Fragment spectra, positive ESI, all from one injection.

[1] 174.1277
[81.070, 2] = C6H9+; [88.022, 12]; [106.056, 2]; [118.065, 6] = C8H8N+; [132.081, 22] = C9H10N+; [144.081, 2] = C10H10N+; [145.089, 5] = C10H11N+•; [146.039, 2]; [146.097, 2] = C10H12N+; [158.096, 2]; [159.105, 7] = C11H13N+•; [167.055, 2]; [174.128, 100] = C12H16N+ (precursor)
Interpretation: Likely 2,2,4-Trimethyl-1,2-dihydroquinoline, CC1=CC(C)(C)Nc2ccccc21 (C12H15N, [M+H]+). Estimated probability 0.82. RT 4 s.
Possible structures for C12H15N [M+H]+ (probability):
2,2,4-Trimethyl-1,2-dihydroquinoline, CC1=CC(C)(C)Nc2ccccc21, p=0.82
other, p=0.18

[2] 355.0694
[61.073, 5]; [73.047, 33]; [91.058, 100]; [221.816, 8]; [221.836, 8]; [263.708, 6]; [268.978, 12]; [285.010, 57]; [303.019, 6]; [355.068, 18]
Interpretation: Likely siloxane background ion. Estimated probability 0.95. RT 5 s.

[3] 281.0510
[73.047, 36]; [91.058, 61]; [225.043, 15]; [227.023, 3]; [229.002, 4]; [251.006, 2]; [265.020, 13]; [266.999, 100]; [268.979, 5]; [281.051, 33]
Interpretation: Likely siloxane background ion. Estimated probability 0.95. RT 8 s.

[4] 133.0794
[88.022, 100] = C3H6NS+; [105.070, 11]
Interpretation: Likely Tetramethylthiourea, CN(C)C(=S)N(C)C (C5H12N2S, [M+H]+). Class: Thioureas. Estimated probability 0.74. RT 8 s.
Possible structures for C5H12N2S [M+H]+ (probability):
Tetramethylthiourea, CN(C)C(=S)N(C)C, p=0.74
other, p=0.26

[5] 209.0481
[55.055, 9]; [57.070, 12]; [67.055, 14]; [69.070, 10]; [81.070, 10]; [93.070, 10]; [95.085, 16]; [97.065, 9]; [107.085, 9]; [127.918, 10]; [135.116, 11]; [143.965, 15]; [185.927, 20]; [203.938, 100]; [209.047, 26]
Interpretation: Likely inorganic or metal-containing ion. Estimated probability 0.80. RT 13 s.

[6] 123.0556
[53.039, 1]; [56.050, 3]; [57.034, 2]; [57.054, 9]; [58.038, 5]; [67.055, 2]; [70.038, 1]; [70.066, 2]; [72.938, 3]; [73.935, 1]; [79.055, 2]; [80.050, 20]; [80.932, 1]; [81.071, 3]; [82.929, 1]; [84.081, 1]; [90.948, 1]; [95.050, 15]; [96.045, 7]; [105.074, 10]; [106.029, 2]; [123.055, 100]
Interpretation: Likely Nicotinamide, NC(=O)c1cccnc1 (C6H6N2O, [M+H]+). RT 14 s.

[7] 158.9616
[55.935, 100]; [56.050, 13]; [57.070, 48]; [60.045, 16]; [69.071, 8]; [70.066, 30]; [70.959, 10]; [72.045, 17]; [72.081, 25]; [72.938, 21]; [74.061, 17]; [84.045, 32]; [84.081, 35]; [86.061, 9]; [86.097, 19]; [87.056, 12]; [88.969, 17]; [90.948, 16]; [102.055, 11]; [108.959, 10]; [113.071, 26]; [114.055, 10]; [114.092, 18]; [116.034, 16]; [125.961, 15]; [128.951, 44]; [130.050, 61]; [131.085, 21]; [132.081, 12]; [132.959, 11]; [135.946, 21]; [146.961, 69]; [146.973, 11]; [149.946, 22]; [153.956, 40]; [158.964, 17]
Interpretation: Likely inorganic or metal-containing ion. A better scan would help confirm this. Estimated probability 0.78. RT 14 s.

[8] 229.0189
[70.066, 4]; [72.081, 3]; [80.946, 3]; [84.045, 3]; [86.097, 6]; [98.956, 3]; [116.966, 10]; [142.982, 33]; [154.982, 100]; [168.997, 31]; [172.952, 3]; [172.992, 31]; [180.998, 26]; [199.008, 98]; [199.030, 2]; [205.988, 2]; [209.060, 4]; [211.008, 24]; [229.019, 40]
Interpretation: Mass differences fit H2O to 211.008, CH2O to 199.008, C2H4O2 to 168.997. RT 16 s.

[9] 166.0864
[56.050, 6] = C3H6N+; [58.066, 3]; [74.024, 3]; [74.061, 3]; [84.045, 3]; [103.054, 3]; [118.086, 29]; [120.081, 100] = C8H10N+ phenylalanine immonium; [123.056, 6]; [166.087, 3] = C9H12NO2+ (precursor)
Interpretation: Likely Phenylalanine, NC(Cc1ccccc1)C(=O)O (C9H11NO2, [M+H]+). Estimated probability 0.74. RT 16 s.
Possible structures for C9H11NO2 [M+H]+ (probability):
Phenylalanine, NC(Cc1ccccc1)C(=O)O, p=0.74
other, p=0.26

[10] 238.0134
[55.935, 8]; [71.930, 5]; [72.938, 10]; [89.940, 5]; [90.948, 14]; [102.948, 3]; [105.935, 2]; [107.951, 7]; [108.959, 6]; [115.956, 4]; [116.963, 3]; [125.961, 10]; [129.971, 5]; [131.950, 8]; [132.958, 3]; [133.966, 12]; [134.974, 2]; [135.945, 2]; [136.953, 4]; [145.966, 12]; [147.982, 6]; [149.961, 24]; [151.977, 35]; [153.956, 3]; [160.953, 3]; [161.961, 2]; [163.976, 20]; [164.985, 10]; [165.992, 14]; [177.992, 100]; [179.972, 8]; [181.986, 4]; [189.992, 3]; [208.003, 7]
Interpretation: Likely inorganic or metal-containing ion. Estimated probability 0.80. RT 17 s.

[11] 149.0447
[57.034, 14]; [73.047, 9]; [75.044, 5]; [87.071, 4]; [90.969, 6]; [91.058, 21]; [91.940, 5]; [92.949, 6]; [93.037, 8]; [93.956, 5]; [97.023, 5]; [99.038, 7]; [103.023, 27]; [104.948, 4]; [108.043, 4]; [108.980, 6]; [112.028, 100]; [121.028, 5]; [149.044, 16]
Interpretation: Fragments with one fitting formula: 75.044 C3H7O2+, 57.034 C3H5O+. RT 19 s.

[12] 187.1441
[55.055, 2]; [58.066, 89] = C3H8N+; [70.066, 2]; [72.938, 2]; [83.086, 3]; [84.045, 2]; [88.022, 8]; [112.076, 4] = C6H10NO+; [113.964, 4]; [123.117, 10]; [124.112, 3]; [124.125, 2]; [131.975, 3]; [141.151, 8]; [164.984, 7]; [168.981, 3]; [169.134, 5] = C9H17N2O+; [170.118, 3]; [187.144, 100] = C9H19N2O2+ (precursor)
Interpretation: Tentatively 2,2,6,6-tetramethyl-4-nitropiperidine, CC1(C)CC([N+](=O)[O-])CC(C)(C)N1 (C9H18N2O2, [M+H]+). Estimated probability 0.59. RT 19 s.
Possible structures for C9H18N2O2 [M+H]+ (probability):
2,2,6,6-tetramethyl-4-nitropiperidine, CC1(C)CC([N+](=O)[O-])CC(C)(C)N1, p=0.59
other, p=0.41

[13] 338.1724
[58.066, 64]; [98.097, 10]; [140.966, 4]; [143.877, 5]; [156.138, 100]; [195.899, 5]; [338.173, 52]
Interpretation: Fragments with one fitting formula: 156.138 C9H18NO+, 98.097 C6H12N+. RT 19 s.

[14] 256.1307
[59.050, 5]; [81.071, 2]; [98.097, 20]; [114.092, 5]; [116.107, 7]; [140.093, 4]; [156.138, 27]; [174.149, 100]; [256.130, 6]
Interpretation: Candidate ion formulas, none certain: C9H23NO5P+, score 0.16. Fragments with one fitting formula: 174.149 C9H20NO2+, 156.138 C9H18NO+, 116.107 C6H14NO+, 98.097 C6H12N+. RT 20 s.

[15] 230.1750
[57.034, 7] = C3H5O+; [58.066, 100] = C3H8N+; [98.097, 72] = C6H12N+; [99.081, 2]; [117.055, 85] = C5H9O3+; [154.982, 2]; [155.982, 5]; [169.999, 2]; [200.009, 5]; [230.175, 97] = C12H24NO3+ (precursor)
Interpretation: Tentatively CC1(C)CC2(CC(C)(C)N1)OCC(CO)O2 (C12H23NO3, [M+H]+). Estimated probability 0.70. RT 22 s.
Possible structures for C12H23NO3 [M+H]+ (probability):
CC1(C)CC2(CC(C)(C)N1)OCC(CO)O2, p=0.70
8,8,10,10-tetramethyl-1,5-dioxa-9-azaspiro[5.5]undecan-3-ol, CC1(C)CC2(CC(C)(C)N1)OCC(O)CO2, p=0.07
other, p=0.23

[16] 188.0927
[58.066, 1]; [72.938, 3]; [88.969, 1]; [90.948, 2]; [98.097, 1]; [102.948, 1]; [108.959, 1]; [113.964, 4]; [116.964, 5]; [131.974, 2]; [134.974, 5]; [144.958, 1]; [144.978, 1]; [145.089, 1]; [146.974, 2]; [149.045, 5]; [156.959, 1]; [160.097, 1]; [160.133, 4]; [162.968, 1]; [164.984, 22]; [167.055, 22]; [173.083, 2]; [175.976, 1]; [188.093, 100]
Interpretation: Likely siloxane background ion. Estimated probability 0.95. RT 24 s.

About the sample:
Species: Synechococcus elongatus
MS platform: Q Exactive HF
Study design: Pulldown of small molecules binding E. coli CutA from cell extracts of Synechococcus elongatus delta cutA or E. coli wild type. Extracts were incubated with CutA or without protein (control), then extracted with ethyl acetate and analysed by LC-MS.
Treatment: incubated with E. coli CutA
Material: cell extract
Extract: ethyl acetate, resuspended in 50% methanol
Genotype: cutA knockout
Data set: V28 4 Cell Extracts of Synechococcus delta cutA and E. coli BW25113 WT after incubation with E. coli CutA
